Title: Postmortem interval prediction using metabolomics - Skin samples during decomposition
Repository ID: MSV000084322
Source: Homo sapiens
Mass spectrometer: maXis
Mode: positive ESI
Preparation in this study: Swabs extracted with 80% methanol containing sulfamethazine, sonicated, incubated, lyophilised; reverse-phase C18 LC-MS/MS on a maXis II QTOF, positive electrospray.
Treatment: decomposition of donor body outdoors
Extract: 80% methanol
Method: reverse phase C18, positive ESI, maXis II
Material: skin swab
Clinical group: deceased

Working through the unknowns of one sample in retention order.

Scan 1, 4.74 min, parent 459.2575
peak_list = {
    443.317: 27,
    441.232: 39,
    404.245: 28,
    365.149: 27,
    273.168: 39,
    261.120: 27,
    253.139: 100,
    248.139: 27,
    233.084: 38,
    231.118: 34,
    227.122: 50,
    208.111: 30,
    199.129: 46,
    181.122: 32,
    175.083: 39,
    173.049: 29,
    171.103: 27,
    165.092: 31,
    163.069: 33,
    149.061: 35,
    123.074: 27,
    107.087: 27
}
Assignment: Small ions: 107.087 C8H11+.

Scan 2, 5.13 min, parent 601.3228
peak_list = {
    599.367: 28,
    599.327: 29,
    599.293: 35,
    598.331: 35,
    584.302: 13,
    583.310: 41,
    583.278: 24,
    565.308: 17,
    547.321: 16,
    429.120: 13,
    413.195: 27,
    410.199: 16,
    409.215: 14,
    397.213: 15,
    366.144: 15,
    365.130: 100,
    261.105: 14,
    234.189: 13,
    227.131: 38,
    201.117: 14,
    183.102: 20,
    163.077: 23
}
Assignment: Ranked ion formulas (unconfirmed): C31H45N4O8+ (score 0.14, explains 72%); C36H45N2O6+ (score 0.10, explains 72%). Neutral losses: NH3 to 584.302, H2O to 583.310, 2 H2O to 565.308.

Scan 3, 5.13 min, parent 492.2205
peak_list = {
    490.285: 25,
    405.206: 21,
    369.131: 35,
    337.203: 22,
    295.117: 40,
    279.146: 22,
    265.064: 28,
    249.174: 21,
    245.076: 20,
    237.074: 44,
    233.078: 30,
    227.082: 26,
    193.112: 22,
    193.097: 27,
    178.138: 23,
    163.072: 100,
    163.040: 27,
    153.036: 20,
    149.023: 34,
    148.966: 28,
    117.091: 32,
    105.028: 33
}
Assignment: Tentative composition C25H34NO9+. Another ion of the same compound would help confirm this.

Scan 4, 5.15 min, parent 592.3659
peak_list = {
    576.352: 31,
    575.341: (75, "C29H51O11+ loss of NH3"),
    558.347: 57,
    558.279: 28,
    557.334: (81, "C29H49O10+ loss of H2O + NH3"),
    557.268: 35,
    557.189: 29,
    540.328: 31,
    539.304: 51,
    415.226: 81,
    388.242: 67,
    387.239: (100, "C20H35O7+"),
    369.217: 63,
    365.141: (28, "C15H25O10+"),
    277.171: 29,
    245.138: (100, "C12H21O5+"),
    233.060: (30, "C16H9O2+"),
    227.126: (74, "C12H19O4+"),
    191.101: 30,
    189.109: 57,
    185.096: (30, "C13H13O+"),
    171.101: (36, "C9H15O3+")
}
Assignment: Tentative composition C29H54NO11+. Another ion of the same compound would help confirm this. Confidence 0.63.

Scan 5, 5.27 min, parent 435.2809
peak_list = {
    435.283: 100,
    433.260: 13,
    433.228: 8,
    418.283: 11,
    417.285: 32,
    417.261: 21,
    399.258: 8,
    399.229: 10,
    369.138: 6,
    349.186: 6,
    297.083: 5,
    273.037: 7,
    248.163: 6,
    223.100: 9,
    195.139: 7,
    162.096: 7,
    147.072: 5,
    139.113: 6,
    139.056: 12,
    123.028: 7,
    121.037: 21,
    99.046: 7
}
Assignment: Neutral losses: 2 H2O to 399.258. Small ions: 99.046 C5H7O2+.

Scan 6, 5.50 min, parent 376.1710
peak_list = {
    357.239: 7,
    339.172: 5,
    315.100: 9,
    297.241: 4,
    281.264: 5,
    279.167: 6,
    263.073: (4, "C17H11O3+"),
    262.175: 4,
    254.146: 4,
    245.207: 5,
    202.148: 7,
    198.156: 4,
    179.073: 5,
    161.088: 5,
    151.053: (5, "C12H7+"),
    150.064: 21,
    149.059: (100, "C9H9O2+"),
    149.030: 13,
    148.995: 4,
    124.121: 5,
    109.069: 4,
    105.032: (8, "C7H5O+")
}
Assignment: [M+NH4]+ of C20H22O6; best candidate, uncertain: Triethylene glycol dibenzoate, O=C(OCCOCCOCCOC(=O)c1ccccc1)c1ccccc1. This scan alone may not settle the call. Confidence 0.70.
Possible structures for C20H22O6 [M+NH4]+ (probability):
Triethylene glycol dibenzoate, O=C(OCCOCCOCCOC(=O)c1ccccc1)c1ccccc1, p=70%
other, p=30%

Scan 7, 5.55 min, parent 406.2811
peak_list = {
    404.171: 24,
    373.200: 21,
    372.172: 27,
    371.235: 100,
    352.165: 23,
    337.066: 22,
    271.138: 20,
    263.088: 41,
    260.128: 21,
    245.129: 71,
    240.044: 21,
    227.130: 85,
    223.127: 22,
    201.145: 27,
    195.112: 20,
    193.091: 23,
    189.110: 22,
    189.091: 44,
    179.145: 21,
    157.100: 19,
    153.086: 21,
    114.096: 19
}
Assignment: Tentative composition C20H40NO7+. This scan alone may not settle the call. Much of the strong signal is not assigned to this ion.

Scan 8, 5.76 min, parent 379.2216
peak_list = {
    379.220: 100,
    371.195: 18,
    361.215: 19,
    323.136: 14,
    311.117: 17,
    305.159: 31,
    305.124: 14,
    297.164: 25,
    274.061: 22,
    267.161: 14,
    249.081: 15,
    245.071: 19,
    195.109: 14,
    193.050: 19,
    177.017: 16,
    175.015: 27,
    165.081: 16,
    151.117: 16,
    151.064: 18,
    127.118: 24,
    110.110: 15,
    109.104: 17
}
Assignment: Not annotated.

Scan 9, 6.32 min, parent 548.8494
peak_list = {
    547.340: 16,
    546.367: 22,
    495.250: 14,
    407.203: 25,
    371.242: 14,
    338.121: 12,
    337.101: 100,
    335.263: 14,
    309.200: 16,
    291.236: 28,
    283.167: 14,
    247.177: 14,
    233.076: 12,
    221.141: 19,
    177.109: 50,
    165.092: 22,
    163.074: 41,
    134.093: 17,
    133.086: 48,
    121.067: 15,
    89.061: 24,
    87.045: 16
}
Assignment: Small ions: 89.061 C4H9O2+, 87.045 C4H7O2+.

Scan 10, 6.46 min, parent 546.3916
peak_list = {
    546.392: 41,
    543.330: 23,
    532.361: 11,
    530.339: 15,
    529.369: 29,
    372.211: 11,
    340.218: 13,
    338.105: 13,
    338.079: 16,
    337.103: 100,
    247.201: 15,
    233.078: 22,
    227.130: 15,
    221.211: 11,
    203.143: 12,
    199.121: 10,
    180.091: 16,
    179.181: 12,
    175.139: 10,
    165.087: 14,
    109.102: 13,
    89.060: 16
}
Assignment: Neutral losses: NH3 to 529.369. Small ions: 109.102 C8H13+, 89.060 C4H9O2+.

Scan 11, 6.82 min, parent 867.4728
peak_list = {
    537.306: 7,
    465.238: 6,
    446.237: 25,
    445.225: 100,
    437.294: 6,
    399.304: 7,
    397.344: 6,
    389.163: 8,
    369.130: 5,
    367.250: 9,
    365.261: 7,
    347.148: 6,
    315.090: 8,
    315.067: 8,
    293.081: 6,
    260.153: 6,
    256.168: 11,
    227.125: (8, "C10H20NaO4+"),
    213.116: 5,
    163.152: 6,
    159.121: 8,
    132.063: 5
}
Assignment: Tentative composition C40H78NaO14P2+. This scan alone may not settle the call. Confidence 0.71.
Possible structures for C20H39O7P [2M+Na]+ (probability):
dibutyl 2-dibutoxyphosphorylbutanedioate, CCCCOC(=O)CC(C(=O)OCCCC)P(=O)(OCCCC)OCCCC, p=30%
other, p=70%

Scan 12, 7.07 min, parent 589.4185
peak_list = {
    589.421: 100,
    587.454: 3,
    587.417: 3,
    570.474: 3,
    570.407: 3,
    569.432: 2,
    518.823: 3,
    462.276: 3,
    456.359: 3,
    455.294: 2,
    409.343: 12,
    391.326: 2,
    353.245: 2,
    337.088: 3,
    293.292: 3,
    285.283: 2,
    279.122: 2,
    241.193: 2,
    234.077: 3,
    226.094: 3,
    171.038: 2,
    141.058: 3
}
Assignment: Ranked ion formulas (unconfirmed): C34H57N2O6+ (score 0.08, explains 63%). Small ions: 171.038 C6H7N2O4+.

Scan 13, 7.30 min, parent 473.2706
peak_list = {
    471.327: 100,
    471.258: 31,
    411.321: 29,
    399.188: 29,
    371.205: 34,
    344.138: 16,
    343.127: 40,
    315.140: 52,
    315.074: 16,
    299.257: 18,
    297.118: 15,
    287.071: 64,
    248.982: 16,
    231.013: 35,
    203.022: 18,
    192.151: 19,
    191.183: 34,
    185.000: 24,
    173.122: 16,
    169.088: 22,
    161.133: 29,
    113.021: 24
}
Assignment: Small ions: 161.133 C12H17+.

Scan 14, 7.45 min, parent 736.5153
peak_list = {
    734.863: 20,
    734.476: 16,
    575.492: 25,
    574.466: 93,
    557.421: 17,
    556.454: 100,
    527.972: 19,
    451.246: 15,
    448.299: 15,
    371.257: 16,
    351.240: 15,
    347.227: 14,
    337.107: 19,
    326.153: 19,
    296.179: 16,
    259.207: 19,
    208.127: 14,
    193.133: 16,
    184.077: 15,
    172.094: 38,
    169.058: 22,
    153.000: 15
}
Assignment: Neutral losses: C6H10O5 to 574.466, C6H12O6 to 556.454.

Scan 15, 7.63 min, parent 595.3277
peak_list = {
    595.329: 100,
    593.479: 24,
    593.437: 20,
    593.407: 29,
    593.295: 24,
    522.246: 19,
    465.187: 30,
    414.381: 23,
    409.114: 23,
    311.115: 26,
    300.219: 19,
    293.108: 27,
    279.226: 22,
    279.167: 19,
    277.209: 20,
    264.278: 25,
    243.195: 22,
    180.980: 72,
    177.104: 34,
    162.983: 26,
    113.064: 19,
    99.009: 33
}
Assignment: Small ions: 99.009 C4H3O3+.
